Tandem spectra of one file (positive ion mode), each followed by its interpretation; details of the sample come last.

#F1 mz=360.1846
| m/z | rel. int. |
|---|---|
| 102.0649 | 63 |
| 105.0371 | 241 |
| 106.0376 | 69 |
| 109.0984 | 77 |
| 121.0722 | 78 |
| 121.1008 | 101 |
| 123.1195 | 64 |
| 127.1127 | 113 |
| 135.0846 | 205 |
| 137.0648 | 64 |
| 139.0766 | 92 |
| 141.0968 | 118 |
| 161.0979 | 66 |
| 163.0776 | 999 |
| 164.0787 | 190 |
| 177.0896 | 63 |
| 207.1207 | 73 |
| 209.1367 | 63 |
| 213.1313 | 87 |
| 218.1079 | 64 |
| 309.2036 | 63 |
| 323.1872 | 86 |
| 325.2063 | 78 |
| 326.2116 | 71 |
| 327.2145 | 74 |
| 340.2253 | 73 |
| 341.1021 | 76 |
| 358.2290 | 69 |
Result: Best ion formula, uncertain: C20H26NO5+. This scan alone may not settle the call. It comes off at 3.6 min.
Peaks: 213.1313: C15H17O+; 207.1207: C16H15+; 163.0776: C10H11O2+; 161.0979: C11H13O+; 139.0766: C8H11O2+; 127.1127: C8H15O+; 123.1195: C9H15+; 121.1008: C9H13+

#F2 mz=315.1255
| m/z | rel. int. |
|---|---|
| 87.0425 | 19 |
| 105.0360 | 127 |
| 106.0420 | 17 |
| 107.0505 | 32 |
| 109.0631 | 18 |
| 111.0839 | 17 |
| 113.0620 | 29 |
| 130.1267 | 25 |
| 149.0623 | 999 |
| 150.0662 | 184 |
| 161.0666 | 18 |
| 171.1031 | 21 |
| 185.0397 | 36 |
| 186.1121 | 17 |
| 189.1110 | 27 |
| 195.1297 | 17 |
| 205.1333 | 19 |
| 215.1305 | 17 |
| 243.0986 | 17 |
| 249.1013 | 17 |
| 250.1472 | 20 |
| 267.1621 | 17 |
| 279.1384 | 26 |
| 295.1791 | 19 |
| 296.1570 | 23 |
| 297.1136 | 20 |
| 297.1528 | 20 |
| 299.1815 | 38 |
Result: Likely Diethylene glycol dibenzoate, O=C(OCCOCCOC(=O)c1ccccc1)c1ccccc1 (C18H18O5, [M+H]+). This scan alone may not settle the call. It comes off at 3.6 min.
Peaks: 149.0623: C9H9O2+ (piece *CCOC(=O)c1ccccc1); 105.0360: C7H5O+ benzoyl
Structure candidates for C18H18O5 [M+H]+, most likely first: Diethylene glycol dibenzoate, O=C(OCCOCCOC(=O)c1ccccc1)c1ccccc1, p=0.83; something else, p=0.17

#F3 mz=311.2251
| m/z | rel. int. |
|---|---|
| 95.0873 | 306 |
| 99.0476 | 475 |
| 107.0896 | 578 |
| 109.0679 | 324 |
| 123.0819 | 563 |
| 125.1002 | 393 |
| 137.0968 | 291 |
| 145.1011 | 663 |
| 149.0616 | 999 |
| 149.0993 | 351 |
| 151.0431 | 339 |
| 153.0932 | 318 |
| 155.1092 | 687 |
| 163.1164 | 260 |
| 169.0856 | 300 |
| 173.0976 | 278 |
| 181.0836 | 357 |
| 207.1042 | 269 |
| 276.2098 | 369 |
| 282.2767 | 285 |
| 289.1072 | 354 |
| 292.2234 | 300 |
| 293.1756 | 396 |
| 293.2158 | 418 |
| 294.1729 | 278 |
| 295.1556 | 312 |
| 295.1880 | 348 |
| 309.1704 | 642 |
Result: Best ion formula, uncertain: C18H31O4+. It comes off at 3.6 min.

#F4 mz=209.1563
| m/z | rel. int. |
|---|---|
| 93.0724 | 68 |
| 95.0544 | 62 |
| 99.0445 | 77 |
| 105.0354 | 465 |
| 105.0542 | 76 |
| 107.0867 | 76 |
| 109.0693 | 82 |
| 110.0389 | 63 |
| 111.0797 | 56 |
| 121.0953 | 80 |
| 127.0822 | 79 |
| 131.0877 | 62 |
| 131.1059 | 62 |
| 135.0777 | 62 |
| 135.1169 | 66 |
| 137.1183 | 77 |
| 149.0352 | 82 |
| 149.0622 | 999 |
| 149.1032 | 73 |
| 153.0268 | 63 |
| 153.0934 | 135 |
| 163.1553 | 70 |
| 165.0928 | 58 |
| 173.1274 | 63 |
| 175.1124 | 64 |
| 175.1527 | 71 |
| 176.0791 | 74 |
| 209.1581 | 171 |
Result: Best ion formula, uncertain: C13H21O2+. It comes off at 3.6 min.

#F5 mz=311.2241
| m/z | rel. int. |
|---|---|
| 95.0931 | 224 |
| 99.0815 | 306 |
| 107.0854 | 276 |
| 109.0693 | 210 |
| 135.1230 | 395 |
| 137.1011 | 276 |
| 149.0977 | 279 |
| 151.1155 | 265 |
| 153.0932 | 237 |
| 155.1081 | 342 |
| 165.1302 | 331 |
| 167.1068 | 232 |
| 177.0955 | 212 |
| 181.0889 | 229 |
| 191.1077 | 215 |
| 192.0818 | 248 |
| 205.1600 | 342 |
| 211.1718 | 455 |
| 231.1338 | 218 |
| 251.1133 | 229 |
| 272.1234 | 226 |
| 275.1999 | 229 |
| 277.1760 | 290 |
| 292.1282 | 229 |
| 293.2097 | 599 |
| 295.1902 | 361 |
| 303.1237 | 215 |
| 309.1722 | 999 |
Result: Best ion formula, uncertain: C18H31O4+. It comes off at 3.5 min.

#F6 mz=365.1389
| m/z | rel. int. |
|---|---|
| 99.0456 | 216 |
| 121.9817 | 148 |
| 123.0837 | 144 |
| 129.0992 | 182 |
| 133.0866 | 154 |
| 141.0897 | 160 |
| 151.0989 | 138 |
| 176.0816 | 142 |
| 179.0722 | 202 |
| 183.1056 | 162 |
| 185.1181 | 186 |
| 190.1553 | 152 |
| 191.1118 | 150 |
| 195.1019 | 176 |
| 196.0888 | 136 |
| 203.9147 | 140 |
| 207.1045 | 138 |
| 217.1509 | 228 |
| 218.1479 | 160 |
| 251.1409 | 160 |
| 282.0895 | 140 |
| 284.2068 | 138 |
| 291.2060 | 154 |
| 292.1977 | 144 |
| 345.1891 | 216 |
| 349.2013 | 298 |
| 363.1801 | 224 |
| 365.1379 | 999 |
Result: Best ion formula, uncertain: C20H22NaO5+. This ion alone may not settle the call. It comes off at 3.5 min.

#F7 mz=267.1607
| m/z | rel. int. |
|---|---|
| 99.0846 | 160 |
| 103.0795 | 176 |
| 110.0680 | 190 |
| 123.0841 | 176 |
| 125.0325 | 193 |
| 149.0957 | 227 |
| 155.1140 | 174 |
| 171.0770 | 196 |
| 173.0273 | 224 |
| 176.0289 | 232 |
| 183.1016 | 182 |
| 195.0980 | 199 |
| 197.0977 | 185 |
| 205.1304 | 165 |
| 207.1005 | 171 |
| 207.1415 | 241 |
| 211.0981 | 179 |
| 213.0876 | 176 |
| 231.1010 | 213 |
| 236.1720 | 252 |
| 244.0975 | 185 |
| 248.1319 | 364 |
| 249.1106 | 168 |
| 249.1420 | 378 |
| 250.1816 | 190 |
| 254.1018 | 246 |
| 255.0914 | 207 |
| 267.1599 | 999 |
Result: Best ion formula, uncertain: C15H23O4+. This scan alone may not settle the call. Much of the strong signal is not assigned to this ion. It comes off at 3.5 min.

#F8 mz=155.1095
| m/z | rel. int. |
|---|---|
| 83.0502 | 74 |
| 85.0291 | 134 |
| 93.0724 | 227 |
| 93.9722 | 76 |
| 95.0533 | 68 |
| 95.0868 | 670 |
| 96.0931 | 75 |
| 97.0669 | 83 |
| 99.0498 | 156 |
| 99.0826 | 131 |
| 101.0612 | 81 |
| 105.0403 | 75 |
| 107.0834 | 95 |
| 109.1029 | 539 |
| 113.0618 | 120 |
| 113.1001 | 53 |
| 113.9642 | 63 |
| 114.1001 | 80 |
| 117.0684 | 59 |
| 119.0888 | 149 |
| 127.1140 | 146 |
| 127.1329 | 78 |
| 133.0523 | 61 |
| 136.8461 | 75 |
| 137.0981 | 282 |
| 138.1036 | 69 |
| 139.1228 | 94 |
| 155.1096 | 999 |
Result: C9H15O2+; most likely C9H14O2 as [M+H]+. No structure assigned. It comes off at 3.5 min.
Peaks: 155.1096: precursor; 137.0981: C9H13O+ (H2O lost); 127.1140: C8H15O+ (CO lost); 113.0618: C6H9O2+ (C3H6 lost); 109.1029: C8H13+ (CH2O2 lost); 101.0612: C5H9O2+ (C4H6 lost); 99.0826: C6H11O+ (C3H4O lost); 97.0669: C6H9O+ (C3H6O lost); 95.0868: C7H11+ (C2H4O2 lost); 85.0291: C4H5O2+ (C5H10 lost); 83.0502: C5H7O+ (C4H8O lost)
Structure candidates for C9H14O2 [M+H]+, most likely first: 5-pent-1-enyloxolan-2-one, CCCC=CC1CCC(=O)O1, p=0.07; 5-(3-methylbut-1-enyl)oxolan-2-one, CC(C)C=CC1CCC(=O)O1, p=0.04; something else, p=0.89

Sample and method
Organism or sample type: Homo sapiens
MS platform: maXis
Preparation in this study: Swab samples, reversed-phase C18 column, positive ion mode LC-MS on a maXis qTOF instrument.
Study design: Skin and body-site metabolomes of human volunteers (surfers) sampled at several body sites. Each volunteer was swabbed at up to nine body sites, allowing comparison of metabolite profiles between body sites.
Run details: material: swab, eye; method: C18 column, positive mode, maXis
Project: Surferbiome Morocco
Accession: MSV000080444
